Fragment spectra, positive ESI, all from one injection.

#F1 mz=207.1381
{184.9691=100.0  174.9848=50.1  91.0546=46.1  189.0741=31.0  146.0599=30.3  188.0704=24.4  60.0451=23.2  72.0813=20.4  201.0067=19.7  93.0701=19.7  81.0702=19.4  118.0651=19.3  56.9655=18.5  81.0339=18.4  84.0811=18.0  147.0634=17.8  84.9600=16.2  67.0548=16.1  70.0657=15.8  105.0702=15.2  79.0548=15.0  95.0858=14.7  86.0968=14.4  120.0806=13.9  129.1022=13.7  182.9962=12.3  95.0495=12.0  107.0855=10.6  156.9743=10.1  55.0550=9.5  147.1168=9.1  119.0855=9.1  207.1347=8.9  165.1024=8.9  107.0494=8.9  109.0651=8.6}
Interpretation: Small ions: 147.1168 C11H15+, 119.0855 C9H11+, 107.0855 C8H11+, 105.0702 C8H9+, 95.0858 C7H11+, 95.0495 C6H7O+, 93.0701 C7H9+, 91.0546 C7H7+, 86.0968 C5H12N+, 84.0811 C5H10N+, 81.0702 C6H9+, 81.0339 C5H5O+, 79.0548 C6H7+, 72.0813 C4H10N+, 70.0657 C4H8N+, 67.0548 C5H7+, 55.0550 C4H7+. Possible markers: 91.0546 (benzyl or tropylium), 84.0811 (lysine or pipecolate immonium), 70.0657 (proline immonium). Elutes at 1.7 min.

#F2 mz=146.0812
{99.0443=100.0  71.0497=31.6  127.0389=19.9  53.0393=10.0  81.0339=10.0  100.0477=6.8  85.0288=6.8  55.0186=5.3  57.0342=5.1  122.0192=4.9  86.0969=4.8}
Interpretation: Tentative composition C6H12NO3+. Confidence 0.76. Elutes at 1.7 min.
Peaks:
  99.0443 C5H7O2+ (loss of CH5NO)
  85.0288 C4H5O2+ (loss of C2H7NO)
  81.0339 C5H5O+ (loss of CH7NO2)
  71.0497 C4H7O+ (loss of C2H5NO2)
  57.0342 C3H5O+ (loss of C3H7NO2)
  55.0186 C3H3O+ (loss of C3H9NO2)
  53.0393 C4H5+ (loss of C2H7NO3)

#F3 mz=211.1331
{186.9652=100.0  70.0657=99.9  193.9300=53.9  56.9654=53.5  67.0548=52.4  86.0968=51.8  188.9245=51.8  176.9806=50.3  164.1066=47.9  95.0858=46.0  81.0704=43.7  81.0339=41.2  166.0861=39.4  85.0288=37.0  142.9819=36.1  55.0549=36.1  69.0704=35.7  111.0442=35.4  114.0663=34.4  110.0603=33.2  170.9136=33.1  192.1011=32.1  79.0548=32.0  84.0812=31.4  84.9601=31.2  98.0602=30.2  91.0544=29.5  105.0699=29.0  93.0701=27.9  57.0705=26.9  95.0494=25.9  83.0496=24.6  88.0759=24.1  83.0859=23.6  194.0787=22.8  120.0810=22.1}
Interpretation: Small ions: 105.0699 C8H9+, 95.0858 C7H11+, 93.0701 C7H9+, 91.0544 C7H7+, 88.0759 C4H10NO+, 86.0968 C5H12N+, 85.0288 C4H5O2+, 83.0859 C6H11+, 83.0496 C5H7O+, 81.0704 C6H9+, 81.0339 C5H5O+, 79.0548 C6H7+, 69.0704 C5H9+, 67.0548 C5H7+, 57.0705 C4H9+, 55.0549 C4H7+. Possible markers: 91.0544 (benzyl or tropylium), 86.0968 (leucine or isoleucine immonium). Elutes at 1.9 min.

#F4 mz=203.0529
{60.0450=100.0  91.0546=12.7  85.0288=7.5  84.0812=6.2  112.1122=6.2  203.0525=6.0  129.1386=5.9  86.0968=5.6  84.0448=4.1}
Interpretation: Tentative composition C6H12NaO6+. This spectrum alone may not be enough to confirm it. Much of the strong signal is not assigned to this ion. Elutes at 2.0 min.

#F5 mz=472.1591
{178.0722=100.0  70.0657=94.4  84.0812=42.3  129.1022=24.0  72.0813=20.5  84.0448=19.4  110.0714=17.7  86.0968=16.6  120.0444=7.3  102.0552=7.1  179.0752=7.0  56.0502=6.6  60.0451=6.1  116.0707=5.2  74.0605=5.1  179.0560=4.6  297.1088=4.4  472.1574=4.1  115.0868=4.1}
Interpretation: [M+H]+ of C20H21N7O7; best candidate, uncertain: 10-Formyldihydrofolate, Nc1nc2c(c(=O)[nH]1)N=C(CN(C=O)c1ccc(C(=O)NC(CCC(=O)O)C(=O)O)cc1)CN2. Likely class: Carboxylic acids and derivatives. Confidence 0.65. Elutes at 2.1 min.
Peaks:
  472.1574 precursor
  129.1022 C6H13N2O+
  120.0444 C7H6NO+
  116.0707 C5H10NO2+
  115.0868 C5H11N2O+
  110.0714 C5H8N3+
  102.0552 C4H8NO2+
  86.0968 C5H12N+
  84.0812 C5H10N+
  84.0448 C4H6NO+
  74.0605 C3H8NO+
  72.0813 C4H10N+
  70.0657 C4H8N+
  60.0451 C2H6NO+
  56.0502 C3H6N+
Ranked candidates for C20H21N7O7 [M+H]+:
  10-Formyldihydrofolate, Nc1nc2c(c(=O)[nH]1)N=C(CN(C=O)c1ccc(C(=O)NC(CCC(=O)O)C(=O)O)cc1)CN2, p=0.65
  Nc1nc2c(c(=O)[nH]1)N=C(CNc1ccc(C(=O)NC(CCC(=O)OC=O)C(=O)O)cc1)CN2, p=0.07
  Nc1nc2c(c(=O)[nH]1)N(C=O)C(CNc1ccc(C(=O)NC(CCC(=O)O)C(=O)O)cc1)C=N2, p=0.05
  Nc1nc2c(c(=O)[nH]1)N=C(CNc1ccc(C(=O)N(C=O)C(CCC(=O)O)C(=O)O)cc1)CN2, p=0.04
  not listed, p=0.19

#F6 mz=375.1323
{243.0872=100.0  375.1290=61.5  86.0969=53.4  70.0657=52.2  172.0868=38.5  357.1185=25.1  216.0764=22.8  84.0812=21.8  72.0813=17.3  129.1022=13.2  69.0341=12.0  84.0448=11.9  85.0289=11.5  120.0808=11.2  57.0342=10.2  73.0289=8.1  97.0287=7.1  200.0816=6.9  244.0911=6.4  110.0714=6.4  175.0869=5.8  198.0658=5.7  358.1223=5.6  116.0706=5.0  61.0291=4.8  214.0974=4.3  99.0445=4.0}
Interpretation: Small ions: 172.0868 C10H10N3+, 120.0808 C8H10N+, 116.0706 C5H10NO2+, 97.0287 C5H5O2+, 86.0969 C5H12N+, 85.0289 C4H5O2+, 84.0812 C5H10N+, 84.0448 C4H6NO+, 73.0289 C3H5O2+, 72.0813 C4H10N+, 70.0657 C4H8N+, 69.0341 C4H5O+, 57.0342 C3H5O+. Possible markers: 86.0969 (leucine or isoleucine immonium), 84.0812 (lysine or pipecolate immonium), 70.0657 (proline immonium). Ranked ion formulas (unconfirmed): C14H23N4O6S+ (94% of fragment height); C17H20ClN6O2+ (91% of fragment height). Elutes at 2.3 min.

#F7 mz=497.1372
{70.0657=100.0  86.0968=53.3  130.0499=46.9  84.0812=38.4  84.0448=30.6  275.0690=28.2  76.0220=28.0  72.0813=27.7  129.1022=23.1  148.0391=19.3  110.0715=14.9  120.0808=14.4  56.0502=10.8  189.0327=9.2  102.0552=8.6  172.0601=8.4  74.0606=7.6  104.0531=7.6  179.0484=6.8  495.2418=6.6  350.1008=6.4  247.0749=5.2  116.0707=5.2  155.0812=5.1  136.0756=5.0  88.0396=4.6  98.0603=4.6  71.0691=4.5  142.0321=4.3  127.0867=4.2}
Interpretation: Small ions: 130.0499 C5H8NO3+, 120.0808 C8H10N+, 116.0707 C5H10NO2+, 102.0552 C4H8NO2+, 86.0968 C5H12N+, 84.0812 C5H10N+, 84.0448 C4H6NO+, 74.0606 C3H8NO+, 72.0813 C4H10N+, 70.0657 C4H8N+, 56.0502 C3H6N+. Possible markers: 86.0968 (leucine or isoleucine immonium), 84.0812 (lysine or pipecolate immonium), 84.0448 (glutamate or glutamine fragment). Elutes at 2.3 min.

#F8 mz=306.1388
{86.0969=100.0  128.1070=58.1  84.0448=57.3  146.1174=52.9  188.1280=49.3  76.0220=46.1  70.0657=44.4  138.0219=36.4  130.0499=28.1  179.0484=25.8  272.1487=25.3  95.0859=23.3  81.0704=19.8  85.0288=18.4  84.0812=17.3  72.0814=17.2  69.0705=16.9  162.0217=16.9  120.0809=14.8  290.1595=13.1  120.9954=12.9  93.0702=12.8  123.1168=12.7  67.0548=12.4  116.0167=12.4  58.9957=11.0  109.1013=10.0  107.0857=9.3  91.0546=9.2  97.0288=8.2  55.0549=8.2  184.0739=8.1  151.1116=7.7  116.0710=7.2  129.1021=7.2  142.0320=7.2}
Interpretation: Small ions: 130.0499 C5H8NO3+, 123.1168 C9H15+, 120.0809 C8H10N+, 116.0710 C5H10NO2+, 109.1013 C8H13+, 107.0857 C8H11+, 97.0288 C5H5O2+, 95.0859 C7H11+, 93.0702 C7H9+, 91.0546 C7H7+, 86.0969 C5H12N+, 85.0288 C4H5O2+, 84.0812 C5H10N+, 84.0448 C4H6NO+, 81.0704 C6H9+, 72.0814 C4H10N+, 70.0657 C4H8N+, 69.0705 C5H9+, 67.0548 C5H7+, 55.0549 C4H7+. Possible markers: 84.0812 (lysine or pipecolate immonium), 84.0448 (glutamate or glutamine fragment), 70.0657 (proline immonium). Elutes at 2.3 min.

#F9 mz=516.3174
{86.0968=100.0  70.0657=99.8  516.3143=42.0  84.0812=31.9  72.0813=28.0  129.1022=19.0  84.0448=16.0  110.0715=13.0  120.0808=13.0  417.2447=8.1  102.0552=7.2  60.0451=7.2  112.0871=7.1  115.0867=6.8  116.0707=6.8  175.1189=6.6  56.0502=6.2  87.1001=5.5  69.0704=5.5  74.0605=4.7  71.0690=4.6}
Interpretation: Small ions: 120.0808 C8H10N+, 116.0707 C5H10NO2+, 115.0867 C5H11N2O+, 102.0552 C4H8NO2+, 86.0968 C5H12N+, 84.0812 C5H10N+, 84.0448 C4H6NO+, 72.0813 C4H10N+, 70.0657 C4H8N+, 69.0704 C5H9+, 60.0451 C2H6NO+, 56.0502 C3H6N+. Possible markers: 86.0968 (leucine or isoleucine immonium), 84.0812 (lysine or pipecolate immonium), 84.0448 (glutamate or glutamine fragment). Ranked ion formulas (unconfirmed): C27H42N5O5+ (90% of fragment height). Elutes at 2.3 min.

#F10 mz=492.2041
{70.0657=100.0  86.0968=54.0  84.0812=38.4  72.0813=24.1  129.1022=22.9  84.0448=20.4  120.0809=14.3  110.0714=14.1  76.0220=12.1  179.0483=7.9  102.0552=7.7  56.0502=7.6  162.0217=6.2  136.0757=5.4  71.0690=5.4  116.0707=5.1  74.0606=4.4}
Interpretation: Small ions: 120.0809 C8H10N+, 116.0707 C5H10NO2+, 102.0552 C4H8NO2+, 86.0968 C5H12N+, 84.0812 C5H10N+, 84.0448 C4H6NO+, 72.0813 C4H10N+, 70.0657 C4H8N+, 56.0502 C3H6N+. Possible markers: 86.0968 (leucine or isoleucine immonium), 84.0812 (lysine or pipecolate immonium), 84.0448 (glutamate or glutamine fragment). Elutes at 2.3 min.

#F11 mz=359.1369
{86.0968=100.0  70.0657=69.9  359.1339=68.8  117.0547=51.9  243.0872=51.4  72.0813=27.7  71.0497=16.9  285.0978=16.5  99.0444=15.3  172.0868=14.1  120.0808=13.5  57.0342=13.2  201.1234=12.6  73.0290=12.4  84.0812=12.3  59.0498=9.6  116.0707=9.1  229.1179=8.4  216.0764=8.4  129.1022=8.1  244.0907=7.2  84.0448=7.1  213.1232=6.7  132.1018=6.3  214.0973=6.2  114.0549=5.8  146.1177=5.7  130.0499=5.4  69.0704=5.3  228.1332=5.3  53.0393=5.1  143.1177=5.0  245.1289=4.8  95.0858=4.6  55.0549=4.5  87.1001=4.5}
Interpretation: Small ions: 172.0868 C10H10N3+, 130.0499 C5H8NO3+, 120.0808 C8H10N+, 117.0547 C5H9O3+, 116.0707 C5H10NO2+, 114.0549 C5H8NO2+, 99.0444 C5H7O2+, 86.0968 C5H12N+, 84.0812 C5H10N+, 84.0448 C4H6NO+, 73.0290 C3H5O2+, 72.0813 C4H10N+, 71.0497 C4H7O+, 70.0657 C4H8N+, 69.0704 C5H9+, 59.0498 C3H7O+, 57.0342 C3H5O+, 53.0393 C4H5+. Possible markers: 86.0968 (leucine or isoleucine immonium), 70.0657 (proline immonium). Elutes at 2.3 min.

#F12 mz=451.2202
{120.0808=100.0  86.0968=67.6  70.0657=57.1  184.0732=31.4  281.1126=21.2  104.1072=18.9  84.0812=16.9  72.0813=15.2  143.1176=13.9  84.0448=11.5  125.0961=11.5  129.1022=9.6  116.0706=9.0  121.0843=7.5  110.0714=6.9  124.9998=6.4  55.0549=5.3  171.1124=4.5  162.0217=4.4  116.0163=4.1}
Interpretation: Small ions: 120.0808 C8H10N+, 116.0706 C5H10NO2+, 104.1072 C5H14NO+, 86.0968 C5H12N+, 84.0812 C5H10N+, 84.0448 C4H6NO+, 72.0813 C4H10N+, 70.0657 C4H8N+, 55.0549 C4H7+. Possible markers: 120.0808 (phenylalanine immonium), 104.1072 (choline), 84.0812 (lysine or pipecolate immonium). Elutes at 2.4 min.

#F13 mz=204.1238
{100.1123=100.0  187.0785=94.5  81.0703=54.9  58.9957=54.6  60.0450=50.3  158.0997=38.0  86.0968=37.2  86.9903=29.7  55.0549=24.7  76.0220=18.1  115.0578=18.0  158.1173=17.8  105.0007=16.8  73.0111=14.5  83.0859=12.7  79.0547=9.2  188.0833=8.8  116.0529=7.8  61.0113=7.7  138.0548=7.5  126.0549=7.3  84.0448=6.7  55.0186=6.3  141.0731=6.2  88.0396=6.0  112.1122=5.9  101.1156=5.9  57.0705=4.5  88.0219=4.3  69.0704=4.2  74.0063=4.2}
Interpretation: Tentative composition C9H18NO4+. Confidence 0.87. Elutes at 2.4 min.
Peaks:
  158.1173 C8H16NO2+ (loss of CH2O2)
  138.0548 C7H8NO2+ (loss of C2H10O2)
  126.0549 C6H8NO2+ (loss of C3H10O2)
  112.1122 C7H14N+ (loss of C2H4O4)
  100.1123 C6H14N+
  88.0396 C3H6NO2+
  86.0968 C5H12N+
  84.0448 C4H6NO+
  83.0859 C6H11+
  81.0703 C6H9+
  79.0547 C6H7+
  69.0704 C5H9+
  60.0450 C2H6NO+
  57.0705 C4H9+
  55.0549 C4H7+
  55.0186 C3H3O+

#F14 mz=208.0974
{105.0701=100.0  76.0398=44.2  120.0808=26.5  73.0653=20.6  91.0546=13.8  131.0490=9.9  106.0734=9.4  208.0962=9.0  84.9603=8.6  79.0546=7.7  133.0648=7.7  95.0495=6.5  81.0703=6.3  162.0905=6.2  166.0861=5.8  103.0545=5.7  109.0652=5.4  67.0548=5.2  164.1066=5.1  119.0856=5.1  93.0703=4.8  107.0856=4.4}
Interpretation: Ion C11H14NO3+, likely [M+H]+ of C11H13NO3; structure open. Confidence 0.81. Elutes at 2.4 min.
Peaks:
  208.0962 precursor
  166.0861 C9H12NO2+ (loss of C2H2O)
  164.1066 C10H14NO+ (loss of CO2)
  133.0648 C9H9O+ (loss of C2H5NO2)
  131.0490 C9H7O+ (loss of C2H7NO2)
  120.0808 C8H10N+ (loss of C3H4O3)
  119.0856 C9H11+ (loss of C2H3NO3)
  109.0652 C7H9O+ (loss of C4H5NO2)
  107.0856 C8H11+
  105.0701 C8H9+
  103.0545 C8H7+
  95.0495 C6H7O+
  93.0703 C7H9+
  91.0546 C7H7+
  81.0703 C6H9+
  79.0546 C6H7+
  76.0398 C2H6NO2+
  73.0653 C4H9O+
  67.0548 C5H7+

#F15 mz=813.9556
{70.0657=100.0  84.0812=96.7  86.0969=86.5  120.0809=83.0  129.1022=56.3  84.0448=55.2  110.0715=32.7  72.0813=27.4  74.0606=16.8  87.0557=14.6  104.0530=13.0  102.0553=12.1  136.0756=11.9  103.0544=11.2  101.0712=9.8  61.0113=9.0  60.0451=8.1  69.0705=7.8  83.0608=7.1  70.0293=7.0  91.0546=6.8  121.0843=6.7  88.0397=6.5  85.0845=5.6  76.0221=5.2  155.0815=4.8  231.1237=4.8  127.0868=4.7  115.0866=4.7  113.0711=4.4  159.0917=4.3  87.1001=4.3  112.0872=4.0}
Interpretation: Small ions: 120.0809 C8H10N+, 103.0544 C8H7+, 102.0553 C4H8NO2+, 101.0712 C4H9N2O+, 91.0546 C7H7+, 88.0397 C3H6NO2+, 87.0557 C3H7N2O+, 86.0969 C5H12N+, 84.0812 C5H10N+, 84.0448 C4H6NO+, 83.0608 C4H7N2+, 74.0606 C3H8NO+, 72.0813 C4H10N+, 70.0657 C4H8N+, 70.0293 C3H4NO+, 69.0705 C5H9+, 60.0451 C2H6NO+. Possible markers: 120.0809 (phenylalanine immonium), 86.0969 (leucine or isoleucine immonium), 84.0812 (lysine or pipecolate immonium). Elutes at 2.4 min.

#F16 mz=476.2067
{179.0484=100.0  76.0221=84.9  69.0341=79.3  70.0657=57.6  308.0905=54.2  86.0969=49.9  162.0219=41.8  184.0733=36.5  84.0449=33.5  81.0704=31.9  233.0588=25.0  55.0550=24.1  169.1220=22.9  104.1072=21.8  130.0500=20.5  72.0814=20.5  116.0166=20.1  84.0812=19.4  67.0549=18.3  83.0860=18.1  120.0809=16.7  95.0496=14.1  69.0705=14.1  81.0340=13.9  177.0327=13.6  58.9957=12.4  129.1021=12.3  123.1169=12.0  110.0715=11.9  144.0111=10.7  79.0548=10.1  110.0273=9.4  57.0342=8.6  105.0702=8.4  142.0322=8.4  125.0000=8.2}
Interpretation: Small ions: 130.0500 C5H8NO3+, 123.1169 C9H15+, 120.0809 C8H10N+, 105.0702 C8H9+, 104.1072 C5H14NO+, 95.0496 C6H7O+, 86.0969 C5H12N+, 84.0812 C5H10N+, 84.0449 C4H6NO+, 83.0860 C6H11+, 81.0704 C6H9+, 81.0340 C5H5O+, 79.0548 C6H7+, 72.0814 C4H10N+, 70.0657 C4H8N+, 69.0705 C5H9+, 69.0341 C4H5O+, 67.0549 C5H7+, 57.0342 C3H5O+, 55.0550 C4H7+. Possible markers: 120.0809 (phenylalanine immonium), 104.1072 (choline), 84.0812 (lysine or pipecolate immonium). Elutes at 2.4 min.

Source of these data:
Source: Mus musculus
MS platform: Q Exactive Plus
Health: acute Chagas disease
Material: liver
Strain: C3H/HeJ
Treatment: infected, benznidazole
Method: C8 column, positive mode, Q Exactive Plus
Time: 17 days after infection
Title: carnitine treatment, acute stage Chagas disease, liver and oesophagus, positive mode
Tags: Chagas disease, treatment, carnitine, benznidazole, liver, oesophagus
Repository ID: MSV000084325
